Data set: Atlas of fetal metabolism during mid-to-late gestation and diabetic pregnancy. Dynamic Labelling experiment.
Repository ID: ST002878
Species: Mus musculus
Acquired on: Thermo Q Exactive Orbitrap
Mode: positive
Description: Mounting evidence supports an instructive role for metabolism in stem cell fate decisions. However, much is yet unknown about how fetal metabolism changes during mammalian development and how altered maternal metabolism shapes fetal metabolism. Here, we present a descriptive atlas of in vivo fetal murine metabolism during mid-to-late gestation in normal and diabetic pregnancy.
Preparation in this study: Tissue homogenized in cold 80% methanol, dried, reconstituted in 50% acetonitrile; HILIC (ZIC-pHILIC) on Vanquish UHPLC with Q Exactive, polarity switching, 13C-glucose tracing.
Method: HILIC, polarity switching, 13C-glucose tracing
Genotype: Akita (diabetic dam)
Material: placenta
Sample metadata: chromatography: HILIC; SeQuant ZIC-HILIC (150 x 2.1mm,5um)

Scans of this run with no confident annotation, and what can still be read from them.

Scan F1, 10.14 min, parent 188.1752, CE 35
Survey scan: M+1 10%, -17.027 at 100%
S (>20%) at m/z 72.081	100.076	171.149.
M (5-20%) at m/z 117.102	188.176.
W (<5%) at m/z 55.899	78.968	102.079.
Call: [M+H]+ of C9H21N3O; best candidate, uncertain: N1-Acetylspermidine, CC(=O)NCCCNCCCCN.
Ranked candidates for C9H21N3O [M+H]+: N1-Acetylspermidine, CC(=O)NCCCNCCCCN 52% | N8-Acetylspermidine, CC(=O)NCCCCNCCCN 6% | none of these 42%
Peak formulas, by exact mass: 72.081 C4H10N+ | 100.076 C5H10NO+ loss of C4H12N2 | 117.102 C5H13N2O+ loss of C4H9N | 171.149 C9H19N2O+ loss of NH3 | 188.176 precursor

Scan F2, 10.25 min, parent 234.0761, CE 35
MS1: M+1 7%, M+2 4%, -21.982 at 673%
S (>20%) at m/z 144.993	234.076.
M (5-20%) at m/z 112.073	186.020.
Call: [M+Na]+ of C7H17NO4S; best candidate, uncertain: C[N+](C)(CCO)CCCS(=O)(=O)[O-]. Class: Organic sulfonic acids and derivatives.
Ranked candidates for C7H17NO4S [M+Na]+: C[N+](C)(CCO)CCCS(=O)(=O)[O-] 53% | none of these 47%
Peak formulas, by exact mass: 112.073 C4H11NNaO+ | 144.993 C3H6NaO3S+ loss of C4H11NO | 234.076 precursor

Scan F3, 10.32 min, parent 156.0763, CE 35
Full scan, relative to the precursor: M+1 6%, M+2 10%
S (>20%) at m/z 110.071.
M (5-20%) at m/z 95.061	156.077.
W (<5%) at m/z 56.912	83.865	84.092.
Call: C6H10N3O2+; most likely C6H9N3O2 as [M+H]+. No structure assigned.
Ranked candidates for C6H9N3O2 [M+H]+: histidine, NC(Cc1c[nH]cn1)C(=O)O 38% | Cc1ncc(N)n1CC(=O)O (in silico) 5% | 3-Imidazolyl-alanine, NC(Cc1ncc[nH]1)C(=O)O 4% | none of these 53%
Peak formulas, by exact mass: 95.061 C5H7N2+ loss of CH3NO2 | 110.071 C5H8N3+ loss of CH2O2 | 156.077 precursor

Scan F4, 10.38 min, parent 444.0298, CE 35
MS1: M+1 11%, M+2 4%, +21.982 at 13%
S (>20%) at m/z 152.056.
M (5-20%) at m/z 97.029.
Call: Likely Guanosine diphosphate, Nc1nc(=O)c2ncn(C3OC(COP(=O)(O)OP(=O)(O)O)C(O)C3O)c2[nH]1 (C10H15N5O11P2, [M+H]+).
Ranked candidates for C10H15N5O11P2 [M+H]+: Guanosine diphosphate, Nc1nc(=O)c2ncn(C3OC(COP(=O)(O)OP(=O)(O)O)C(O)C3O)c2[nH]1 74% | none of these 26%
Peak formulas, by exact mass: 97.029 C5H5O2+ | 152.056 C5H6N5O+ protonated guanine

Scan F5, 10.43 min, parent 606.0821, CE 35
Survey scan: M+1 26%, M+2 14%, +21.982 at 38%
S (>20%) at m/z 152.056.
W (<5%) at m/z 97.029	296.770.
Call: [M+H]+ of C16H25N5O16P2; a weak lead is Guanosine diphosphate mannose, Nc1nc2c(ncn2C2OC(COP(=O)(O)OP(=O)(O)OC3OC(CO)C(O)C(O)C3O)C(O)C2O)c(=O)[nH]1 or something close to it.
Ranked candidates for C16H25N5O16P2 [M+H]+: Guanosine diphosphate mannose, Nc1nc2c(ncn2C2OC(COP(=O)(O)OP(=O)(O)OC3OC(CO)C(O)C(O)C3O)C(O)C2O)c(=O)[nH]1 53% | Nc1nc2c(ncn2C2OC(COP(=O)(O)OP(=O)(O)OCC3OC(O)C(O)C(O)C3O)C(O)C2O)c(=O)[nH]1 9% | Nc1nc2c(ncn2C2OC(COP(=O)(OC(CO)C(O)C(O)C(O)C=O)OP(=O)(O)O)C(O)C2O)c(=O)[nH]1 8% | Nc1nc2c(ncn2C2OC(COP(=O)(O)OP(=O)(O)OC3(CO)OC(CO)C(O)C3O)C(O)C2O)c(=O)[nH]1 4% | Nc1nc2c(ncn2C2OC(COP(=O)(OC(C=O)C(O)C(O)C(O)CO)OP(=O)(O)O)C(O)C2O)c(=O)[nH]1 4% | none of these 22%
Peak formulas, by exact mass: 152.056 C5H6N5O+

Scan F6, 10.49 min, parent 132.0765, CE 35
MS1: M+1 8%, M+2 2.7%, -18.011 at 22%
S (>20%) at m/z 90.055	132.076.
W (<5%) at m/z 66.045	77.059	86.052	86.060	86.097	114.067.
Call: Likely Creatine, CN(CC(=O)O)C(=N)N (C4H9N3O2, [M+H]+).
Ranked candidates for C4H9N3O2 [M+H]+: Creatine, CN(CC(=O)O)C(=N)N 87% | none of these 13%
Peak formulas, by exact mass: 90.055 C3H8NO2+ loss of CH2N2 | 114.067 C4H8N3O+ loss of H2O | 132.076 precursor

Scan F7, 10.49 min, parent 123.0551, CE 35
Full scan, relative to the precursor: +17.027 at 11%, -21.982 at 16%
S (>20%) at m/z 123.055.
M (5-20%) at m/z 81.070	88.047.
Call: Ion formula C6H7N2O+; adduct and structure open. A better scan would help confirm this.

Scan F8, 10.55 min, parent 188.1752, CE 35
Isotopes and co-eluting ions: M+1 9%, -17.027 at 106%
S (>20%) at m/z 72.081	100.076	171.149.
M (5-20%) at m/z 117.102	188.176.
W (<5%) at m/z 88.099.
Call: [M+H]+ of C9H21N3O; probably N1-Acetylspermidine, CC(=O)NCCCNCCCCN or a near isomer. Class: Carboximidic acids and derivatives.
Ranked candidates for C9H21N3O [M+H]+: N1-Acetylspermidine, CC(=O)NCCCNCCCCN 35% | none of these 65%
Peak formulas, by exact mass: 72.081 C4H10N+ | 100.076 C5H10NO+ loss of C4H12N2 | 117.102 C5H13N2O+ loss of C4H9N | 171.149 C9H19N2O+ loss of NH3 | 188.176 precursor
